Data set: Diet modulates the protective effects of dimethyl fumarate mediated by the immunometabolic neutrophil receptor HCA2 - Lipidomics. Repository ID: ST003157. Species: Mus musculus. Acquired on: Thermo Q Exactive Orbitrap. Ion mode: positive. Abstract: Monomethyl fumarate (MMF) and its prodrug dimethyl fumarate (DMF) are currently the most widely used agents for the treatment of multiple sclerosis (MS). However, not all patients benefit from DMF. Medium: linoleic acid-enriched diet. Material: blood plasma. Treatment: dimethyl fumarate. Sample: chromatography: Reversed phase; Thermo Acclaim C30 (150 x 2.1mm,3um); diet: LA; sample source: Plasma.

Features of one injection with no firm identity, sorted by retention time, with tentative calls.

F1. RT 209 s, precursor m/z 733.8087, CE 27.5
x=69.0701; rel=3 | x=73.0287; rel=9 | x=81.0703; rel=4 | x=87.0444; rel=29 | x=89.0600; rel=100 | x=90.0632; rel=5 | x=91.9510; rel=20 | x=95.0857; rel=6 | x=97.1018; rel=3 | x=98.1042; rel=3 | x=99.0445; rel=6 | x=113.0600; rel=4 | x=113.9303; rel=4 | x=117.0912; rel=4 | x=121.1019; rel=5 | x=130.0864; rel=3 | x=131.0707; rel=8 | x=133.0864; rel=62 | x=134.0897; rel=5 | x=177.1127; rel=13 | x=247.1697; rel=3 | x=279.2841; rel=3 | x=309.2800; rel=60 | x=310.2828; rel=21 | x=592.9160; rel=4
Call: By mass alone: 89.0600 C4H9O2+, 87.0444 C4H7O2+, 73.0287 C3H5O2+. Possible markers: 89.0600 (polyethylene glycol unit).

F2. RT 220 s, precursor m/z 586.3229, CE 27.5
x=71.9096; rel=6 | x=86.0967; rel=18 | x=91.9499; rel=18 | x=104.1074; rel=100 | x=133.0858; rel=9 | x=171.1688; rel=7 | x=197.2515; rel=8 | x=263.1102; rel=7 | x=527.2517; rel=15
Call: By mass alone: 104.1074 C5H14NO+, 86.0967 C5H12N+. Possible markers: 104.1074 (choline), 86.0967 (leucine or isoleucine immonium). The spectrum may be mixed.

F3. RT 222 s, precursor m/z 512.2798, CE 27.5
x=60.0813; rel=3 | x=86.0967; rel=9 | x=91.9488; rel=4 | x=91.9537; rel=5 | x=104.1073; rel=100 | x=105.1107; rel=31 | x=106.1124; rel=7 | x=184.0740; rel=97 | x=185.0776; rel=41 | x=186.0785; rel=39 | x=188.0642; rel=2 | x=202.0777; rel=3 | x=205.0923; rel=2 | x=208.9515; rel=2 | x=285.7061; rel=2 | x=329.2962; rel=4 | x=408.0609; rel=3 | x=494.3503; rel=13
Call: By mass alone: 104.1073 C5H14NO+, 86.0967 C5H12N+. Possible markers: 104.1073 (choline). The spectrum may be mixed.

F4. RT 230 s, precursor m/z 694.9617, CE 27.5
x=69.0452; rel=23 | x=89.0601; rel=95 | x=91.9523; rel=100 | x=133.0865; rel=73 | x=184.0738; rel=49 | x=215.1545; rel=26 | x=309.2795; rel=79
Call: By mass alone: 89.0601 C4H9O2+, 69.0452 C3H5N2+. Possible markers: 89.0601 (polyethylene glycol unit).

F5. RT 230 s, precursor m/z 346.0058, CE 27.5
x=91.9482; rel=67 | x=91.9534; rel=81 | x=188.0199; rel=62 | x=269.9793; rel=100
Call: Reads as inorganic or metal-containing ion. (p = 0.65)

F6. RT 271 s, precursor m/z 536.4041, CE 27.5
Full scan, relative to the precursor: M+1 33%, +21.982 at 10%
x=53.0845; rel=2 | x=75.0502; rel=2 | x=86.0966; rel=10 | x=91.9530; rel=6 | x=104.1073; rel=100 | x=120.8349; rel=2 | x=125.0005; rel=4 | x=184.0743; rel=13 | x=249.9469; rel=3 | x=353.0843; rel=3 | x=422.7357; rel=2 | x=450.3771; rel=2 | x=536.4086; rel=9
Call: C28H59NO6P+; most likely C28H58NO6P as [M+H]+. No structure assigned. Likely class: Glycerophospholipids. (p = 0.87)

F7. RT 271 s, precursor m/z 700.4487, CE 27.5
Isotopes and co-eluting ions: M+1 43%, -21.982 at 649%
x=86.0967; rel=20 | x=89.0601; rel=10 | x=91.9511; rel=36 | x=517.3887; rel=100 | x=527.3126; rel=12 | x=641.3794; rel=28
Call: Likely the lipid PC 27:1;O (C35H68NO9P, [M+Na]+). (p = 0.82)

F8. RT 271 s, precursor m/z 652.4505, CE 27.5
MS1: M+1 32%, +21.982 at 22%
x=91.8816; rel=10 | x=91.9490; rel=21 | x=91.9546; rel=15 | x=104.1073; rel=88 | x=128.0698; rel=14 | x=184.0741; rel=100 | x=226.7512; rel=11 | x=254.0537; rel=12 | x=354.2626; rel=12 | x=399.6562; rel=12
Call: Candidate ion formulas, none certain: C33H67NO9P+ (score 0.13, explains 62%). By mass alone: 104.1073 C5H14NO+. Possible markers: 104.1073 (choline).

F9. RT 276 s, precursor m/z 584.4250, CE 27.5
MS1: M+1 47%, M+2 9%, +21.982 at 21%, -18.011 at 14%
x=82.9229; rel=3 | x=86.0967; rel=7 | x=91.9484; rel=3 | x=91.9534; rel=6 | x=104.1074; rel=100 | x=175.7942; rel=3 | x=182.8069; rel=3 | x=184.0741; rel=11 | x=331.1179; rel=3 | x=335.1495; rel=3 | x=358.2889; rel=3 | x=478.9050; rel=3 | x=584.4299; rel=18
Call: By mass alone: 104.1074 C5H14NO+, 86.0967 C5H12N+. Possible markers: 104.1074 (choline).

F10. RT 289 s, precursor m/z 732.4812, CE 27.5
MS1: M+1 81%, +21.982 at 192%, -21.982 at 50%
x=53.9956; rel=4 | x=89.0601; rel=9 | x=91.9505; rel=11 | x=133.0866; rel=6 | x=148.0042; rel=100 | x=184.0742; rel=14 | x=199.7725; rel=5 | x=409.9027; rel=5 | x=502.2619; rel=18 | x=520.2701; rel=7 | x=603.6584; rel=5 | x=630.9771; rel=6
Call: Candidate ion formulas, none certain: C38H71NO10P+ (score 0.34, explains 64%); C45H66NO7+ (score 0.09, explains 64%). By mass alone: 89.0601 C4H9O2+.

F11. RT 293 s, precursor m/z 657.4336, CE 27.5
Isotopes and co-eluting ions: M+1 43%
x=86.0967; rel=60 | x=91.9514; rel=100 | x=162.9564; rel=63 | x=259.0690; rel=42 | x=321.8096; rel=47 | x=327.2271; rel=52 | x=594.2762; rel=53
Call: The ion is C33H67KN2O6P+. Another ion of the same compound would help confirm this.

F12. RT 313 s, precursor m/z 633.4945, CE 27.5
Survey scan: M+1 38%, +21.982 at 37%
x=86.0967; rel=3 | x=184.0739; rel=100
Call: Likely the lipid SM 29:1;O2 (C34H69N2O6P, [M+H]+). (p = 0.73)

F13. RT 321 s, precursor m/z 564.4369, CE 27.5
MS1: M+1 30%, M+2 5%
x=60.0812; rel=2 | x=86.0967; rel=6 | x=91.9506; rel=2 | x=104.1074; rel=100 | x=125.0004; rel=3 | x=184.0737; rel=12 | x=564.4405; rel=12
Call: C30H63NO6P+; most likely C30H62NO6P as [M+H]+. No structure assigned. Likely class: Glycerophospholipids. (p = 0.94)

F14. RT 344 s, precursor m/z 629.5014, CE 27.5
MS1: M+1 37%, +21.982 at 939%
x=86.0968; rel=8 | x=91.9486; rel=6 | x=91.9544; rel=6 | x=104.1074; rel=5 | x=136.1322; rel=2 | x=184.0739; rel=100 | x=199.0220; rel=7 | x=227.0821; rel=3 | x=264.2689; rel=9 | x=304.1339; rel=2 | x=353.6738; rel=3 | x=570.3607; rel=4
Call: C35H70N2O5P+; most likely C35H71N2O6P as [M+H-H2O]+. No structure assigned. (p = 0.84)

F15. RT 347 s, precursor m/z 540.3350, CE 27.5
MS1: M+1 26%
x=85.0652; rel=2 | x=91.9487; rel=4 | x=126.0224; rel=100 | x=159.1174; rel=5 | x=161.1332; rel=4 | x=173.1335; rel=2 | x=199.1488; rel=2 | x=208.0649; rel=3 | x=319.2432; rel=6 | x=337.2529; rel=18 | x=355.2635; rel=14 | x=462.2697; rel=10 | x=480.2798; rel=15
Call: C29H50NO6S+; most likely C29H49NO6S as [M+H]+. No structure assigned. Likely class: Steroids and steroid derivatives. (p = 0.85).
Structure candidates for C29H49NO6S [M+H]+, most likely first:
CC(C)OC1CCC2(C)C(CC(=O)C3C2CCC2(C)C(C(C)CCC(=O)NCCS(=O)(=O)O)CCC32)C1 (in silico): 0.14
not listed: 0.86

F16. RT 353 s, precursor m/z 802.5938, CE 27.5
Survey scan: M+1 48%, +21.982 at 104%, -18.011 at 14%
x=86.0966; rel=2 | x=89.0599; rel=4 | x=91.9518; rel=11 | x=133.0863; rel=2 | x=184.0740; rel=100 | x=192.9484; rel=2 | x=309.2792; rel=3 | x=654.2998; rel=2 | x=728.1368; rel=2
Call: Likely the lipid PC 36:2;O (C44H84NO9P, [M+H]+). A better scan would help confirm this. (p = 0.75)

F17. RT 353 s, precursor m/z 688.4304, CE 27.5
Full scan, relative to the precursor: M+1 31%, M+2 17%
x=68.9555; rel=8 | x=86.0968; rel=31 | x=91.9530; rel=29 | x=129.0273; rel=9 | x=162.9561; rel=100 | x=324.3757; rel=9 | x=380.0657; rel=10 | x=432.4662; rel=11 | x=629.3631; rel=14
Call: Tentative composition C34H68KNO8P+. Another ion of the same compound would help confirm this. (p = 0.83)

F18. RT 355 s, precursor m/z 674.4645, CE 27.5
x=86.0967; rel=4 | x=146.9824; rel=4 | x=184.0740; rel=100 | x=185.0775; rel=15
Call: Tentative composition C34H68NNaO8P+. What was isolated is the M+2 isotope of that ion. (p = 0.82) The spectrum may be mixed.

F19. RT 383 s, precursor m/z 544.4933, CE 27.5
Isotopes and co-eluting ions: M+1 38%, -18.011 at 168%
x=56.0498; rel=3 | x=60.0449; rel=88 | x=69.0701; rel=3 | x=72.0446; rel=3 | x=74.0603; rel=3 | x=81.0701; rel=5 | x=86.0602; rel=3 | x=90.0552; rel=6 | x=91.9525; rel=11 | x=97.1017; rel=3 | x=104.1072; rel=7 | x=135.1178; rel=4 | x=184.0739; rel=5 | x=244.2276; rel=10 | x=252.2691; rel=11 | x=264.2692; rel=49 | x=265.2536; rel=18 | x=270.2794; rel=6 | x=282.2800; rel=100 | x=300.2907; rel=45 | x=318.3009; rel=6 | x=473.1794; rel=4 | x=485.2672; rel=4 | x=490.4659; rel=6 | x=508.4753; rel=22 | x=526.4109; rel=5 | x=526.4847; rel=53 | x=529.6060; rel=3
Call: A weak lead: Cer 32:0;O4, C32H65NO5, [M+H]+. (p = 0.57)
